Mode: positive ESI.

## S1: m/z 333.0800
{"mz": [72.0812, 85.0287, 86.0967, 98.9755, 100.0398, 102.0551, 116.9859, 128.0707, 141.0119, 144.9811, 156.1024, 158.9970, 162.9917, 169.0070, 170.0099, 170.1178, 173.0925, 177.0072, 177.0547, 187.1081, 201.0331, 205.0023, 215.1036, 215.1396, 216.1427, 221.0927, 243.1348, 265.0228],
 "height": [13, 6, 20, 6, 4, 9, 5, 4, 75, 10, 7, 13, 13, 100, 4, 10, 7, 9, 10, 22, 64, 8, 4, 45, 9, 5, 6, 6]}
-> Low-mass fragments fit 102.0551 C4H8NO2+, 86.0967 C5H12N+, 85.0287 C4H5O2+, 72.0812 C4H10N+. Possible markers: 86.0967 (leucine or isoleucine immonium). Formula: undetermined. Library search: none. RT = 1.1 min

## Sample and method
Organism or sample type: Homo sapiens
MS platform: Q Exactive
Sample: material: urine; extract: methanol; method: C18 positive ESI, Q Exactive; clinical group: healthy
Project: Amerindians UrbanizationGradient
